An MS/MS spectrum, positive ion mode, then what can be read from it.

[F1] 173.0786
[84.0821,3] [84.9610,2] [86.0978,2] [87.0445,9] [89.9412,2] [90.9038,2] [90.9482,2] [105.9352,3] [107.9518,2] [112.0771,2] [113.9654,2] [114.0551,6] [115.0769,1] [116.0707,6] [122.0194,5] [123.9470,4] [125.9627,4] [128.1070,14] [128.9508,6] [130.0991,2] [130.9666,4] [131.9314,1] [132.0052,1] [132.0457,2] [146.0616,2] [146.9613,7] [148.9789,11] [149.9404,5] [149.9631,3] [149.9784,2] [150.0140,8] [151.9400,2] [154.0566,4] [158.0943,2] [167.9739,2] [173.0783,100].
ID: Possibly a dimer of the ion at 87.0445. Fragments with one fitting formula: 116.0707 C5H10NO2+, 114.0551 C5H8NO2+. No formula scored well. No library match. Eluted at 0.5 min.

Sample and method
Organism: Homo sapiens
Instrument: Q Exactive
Preparation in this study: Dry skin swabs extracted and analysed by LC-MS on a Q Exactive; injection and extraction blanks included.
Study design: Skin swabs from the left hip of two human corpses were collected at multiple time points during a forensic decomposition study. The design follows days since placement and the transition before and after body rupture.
Time: 0 days since placement
Material: skin swab, left hip (dry swab)
Clinical group: pre rupture
Dataset: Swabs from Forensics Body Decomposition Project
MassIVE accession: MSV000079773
